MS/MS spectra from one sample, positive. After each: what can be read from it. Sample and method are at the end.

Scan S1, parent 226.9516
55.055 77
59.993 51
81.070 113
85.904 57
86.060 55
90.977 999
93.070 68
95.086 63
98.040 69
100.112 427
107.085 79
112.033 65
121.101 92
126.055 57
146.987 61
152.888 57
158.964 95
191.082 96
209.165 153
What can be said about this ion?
Probably not a sample metabolite as such: salt cluster ion, C3H3O6Na4+. Observed at 87 s.

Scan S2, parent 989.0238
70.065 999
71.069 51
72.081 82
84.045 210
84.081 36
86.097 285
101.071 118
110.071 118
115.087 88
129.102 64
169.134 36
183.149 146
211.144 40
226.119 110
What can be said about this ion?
Fragments with one fitting formula: 129.102 C6H13N2O+, 115.087 C5H11N2O+, 110.071 C5H8N3+, 101.071 C4H9N2O+, 86.097 C5H12N+, 84.045 C4H6NO+, 72.081 C4H10N+, 70.065 C4H8N+. Commonly read as 86.097 (leucine or isoleucine immonium), 84.045 (glutamate or glutamine fragment), 70.065 (proline immonium), though other structures fit. No formula scored well. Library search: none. Observed at 248 s.

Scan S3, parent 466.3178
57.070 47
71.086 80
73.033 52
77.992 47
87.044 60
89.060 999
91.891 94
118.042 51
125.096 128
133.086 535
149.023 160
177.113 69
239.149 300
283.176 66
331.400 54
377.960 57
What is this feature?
C26H44NO6+; most likely C26H40O6 as [M+NH4]+. No structure assigned. Observed at 362 s.
Assigned peaks: 239.149 C10H23O6+ | 149.023 C8H5O3+ | 125.096 C8H13O+ | 87.044 C4H7O2+ | 71.086 C5H11+ | 57.070 C4H9+

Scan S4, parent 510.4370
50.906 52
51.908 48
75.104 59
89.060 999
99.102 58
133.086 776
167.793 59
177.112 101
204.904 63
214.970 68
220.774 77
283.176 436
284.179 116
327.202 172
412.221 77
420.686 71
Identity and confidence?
Tentative composition C27H60NO7+. This spectrum alone may not be enough to confirm it. Observed at 362 s.
Candidates for C27H56O7 [M+NH4]+, with the chance of each: CCCCCCCCCCCCCCCOCCOCCOCCOCCOCCOCCO, p=0.27 | something else, p=0.73
Assigned peaks: 283.176 C12H27O7+

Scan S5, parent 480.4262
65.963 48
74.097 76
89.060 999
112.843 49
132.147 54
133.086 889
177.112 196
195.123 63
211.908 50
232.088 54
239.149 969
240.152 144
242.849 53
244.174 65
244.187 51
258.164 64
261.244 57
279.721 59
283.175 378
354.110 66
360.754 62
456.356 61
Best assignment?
[M+NH4]+ of C26H54O6; a weak lead is 2-[2-[2-[2-(2-hexadecoxyethoxy)ethoxy]ethoxy]ethoxy]ethanol, CCCCCCCCCCCCCCCCOCCOCCOCCOCCOCCO or something close to it. Likely class: Organooxygen compounds. Observed at 382 s.
Candidates for C26H54O6 [M+NH4]+, with the chance of each: 2-[2-[2-[2-(2-hexadecoxyethoxy)ethoxy]ethoxy]ethoxy]ethanol, CCCCCCCCCCCCCCCCOCCOCCOCCOCCOCCO, p=0.52 | CCCCCCCCCCCCCCC(C)OCCOCCOCCOCCOCCO (in silico), p=0.04 | something else, p=0.44
Assigned peaks: 239.149 C10H23O6+ | 195.123 C8H19O5+

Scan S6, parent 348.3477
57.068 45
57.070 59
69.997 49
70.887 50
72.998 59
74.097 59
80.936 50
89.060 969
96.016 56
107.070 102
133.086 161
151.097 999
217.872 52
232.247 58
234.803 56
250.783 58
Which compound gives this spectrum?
Tentative composition C20H46NO3+. Observed at 387 s.
Assigned peaks: 107.070 C4H11O3+ | 57.070 C4H9+

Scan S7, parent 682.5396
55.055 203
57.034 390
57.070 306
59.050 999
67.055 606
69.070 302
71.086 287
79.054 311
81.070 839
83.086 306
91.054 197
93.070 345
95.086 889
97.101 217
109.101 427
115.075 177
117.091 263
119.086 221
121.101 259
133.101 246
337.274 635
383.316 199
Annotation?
C43H72NO5+; most likely C43H68O5 as [M+NH4]+. No structure assigned. Likely class: Glycerolipids. Observed at 414 s.
Assigned peaks: 383.316 C23H43O4+ | 337.274 C21H37O3+ | 133.101 C10H13+ | 121.101 C9H13+ | 119.086 C9H11+ | 117.091 C6H13O2+ | 115.075 C6H11O2+ | 109.101 C8H13+ | 97.101 C7H13+ | 95.086 C7H11+ | 93.070 C7H9+ | 91.054 C7H7+ | 83.086 C6H11+ | 81.070 C6H9+ | 79.054 C6H7+ | 71.086 C5H11+ | 69.070 C5H9+ | 67.055 C5H7+ | 59.050 C3H7O+ | 57.070 C4H9+ | 57.034 C3H5O+ | 55.055 C4H7+

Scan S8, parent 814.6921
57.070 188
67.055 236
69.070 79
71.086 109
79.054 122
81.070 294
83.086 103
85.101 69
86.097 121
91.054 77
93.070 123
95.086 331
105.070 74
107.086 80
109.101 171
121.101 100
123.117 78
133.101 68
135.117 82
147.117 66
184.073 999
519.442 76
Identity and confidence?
Fragments with one fitting formula: 147.117 C11H15+, 135.117 C10H15+, 133.101 C10H13+, 123.117 C9H15+, 121.101 C9H13+, 109.101 C8H13+, 107.086 C8H11+, 105.070 C8H9+, 95.086 C7H11+, 93.070 C7H9+, 91.054 C7H7+, 86.097 C5H12N+, 85.101 C6H13+, 83.086 C6H11+, 81.070 C6H9+, 79.054 C6H7+, 71.086 C5H11+, 69.070 C5H9+, 67.055 C5H7+, 57.070 C4H9+. No formula scored well. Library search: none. Observed at 440 s.

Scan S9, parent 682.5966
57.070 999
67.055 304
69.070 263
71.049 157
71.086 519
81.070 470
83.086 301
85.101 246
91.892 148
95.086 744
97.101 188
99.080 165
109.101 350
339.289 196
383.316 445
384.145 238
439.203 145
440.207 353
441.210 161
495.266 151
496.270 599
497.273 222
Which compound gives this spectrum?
C41H80NO6+; most likely C41H76O6 as [M+NH4]+. No structure assigned. Likely class: Glycerolipids. Observed at 470 s.
Assigned peaks: 383.316 C23H43O4+ | 339.289 C21H39O3+ | 109.101 C8H13+ | 99.080 C6H11O+ | 97.101 C7H13+ | 95.086 C7H11+ | 85.101 C6H13+ | 83.086 C6H11+ | 81.070 C6H9+ | 71.086 C5H11+ | 71.049 C4H7O+ | 69.070 C5H9+ | 67.055 C5H7+ | 57.070 C4H9+

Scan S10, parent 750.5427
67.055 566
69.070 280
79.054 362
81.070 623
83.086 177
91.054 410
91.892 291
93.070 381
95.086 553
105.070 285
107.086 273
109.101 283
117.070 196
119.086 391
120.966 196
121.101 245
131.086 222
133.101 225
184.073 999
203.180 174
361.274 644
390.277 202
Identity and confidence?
The ion is C43H77NO7P+. Likely class: Glycerophospholipids. This scan alone may not settle the call. Observed at 488 s.
Assigned peaks: 390.277 C20H41NO4P+ | 361.274 C23H37O3+ | 203.180 C15H23+ | 184.073 C5H15NO4P+ | 133.101 C10H13+ | 131.086 C10H11+ | 121.101 C9H13+ | 119.086 C9H11+ | 117.070 C9H9+ | 109.101 C8H13+ | 107.086 C8H11+ | 105.070 C8H9+ | 95.086 C7H11+ | 93.070 C7H9+ | 91.054 C7H7+ | 83.086 C6H11+ | 81.070 C6H9+ | 79.054 C6H7+ | 69.070 C5H9+ | 67.055 C5H7+

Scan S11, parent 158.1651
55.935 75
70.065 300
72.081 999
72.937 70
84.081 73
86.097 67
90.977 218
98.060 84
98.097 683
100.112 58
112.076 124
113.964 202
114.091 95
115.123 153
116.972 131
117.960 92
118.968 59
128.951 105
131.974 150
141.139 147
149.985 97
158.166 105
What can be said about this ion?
C8H20N3+; most likely C8H19N3 as [M+H]+. No structure assigned. Observed at 494 s.
Assigned peaks: 158.166 C8H20N3+ (precursor) | 141.139 C8H17N2+ (NH3 lost) | 115.123 C6H15N2+ (C2H5N lost) | 100.112 C6H14N+ (C2H6N2 lost) | 98.097 C6H12N+ (C2H8N2 lost) | 86.097 C5H12N+ (C3H8N2 lost) | 84.081 C5H10N+ (C3H10N2 lost) | 72.081 C4H10N+ (C4H10N2 lost) | 70.065 C4H8N+ (C4H12N2 lost)

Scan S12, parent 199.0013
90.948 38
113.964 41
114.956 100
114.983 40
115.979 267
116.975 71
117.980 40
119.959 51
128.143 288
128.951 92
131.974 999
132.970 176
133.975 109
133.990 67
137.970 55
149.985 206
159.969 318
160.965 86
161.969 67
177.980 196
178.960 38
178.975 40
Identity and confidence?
Reads as inorganic or metal-containing ion. Observed at 497 s.

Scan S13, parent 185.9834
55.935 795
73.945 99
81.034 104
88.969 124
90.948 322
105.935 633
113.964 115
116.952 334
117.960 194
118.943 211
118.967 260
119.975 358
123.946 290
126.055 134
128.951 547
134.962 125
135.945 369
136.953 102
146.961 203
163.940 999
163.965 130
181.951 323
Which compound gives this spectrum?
Reads as inorganic or metal-containing ion. Observed at 513 s.

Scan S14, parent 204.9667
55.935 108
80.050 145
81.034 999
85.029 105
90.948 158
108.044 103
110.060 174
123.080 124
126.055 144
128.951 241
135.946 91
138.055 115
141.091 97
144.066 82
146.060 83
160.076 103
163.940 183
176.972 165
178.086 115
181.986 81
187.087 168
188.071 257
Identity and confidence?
Mass differences fit CO to 176.972. No formula scored well. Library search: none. Observed at 526 s.

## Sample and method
Acquired on: Q Exactive
Run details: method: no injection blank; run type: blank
Keywords: Human milk, Breastmilk
Accession: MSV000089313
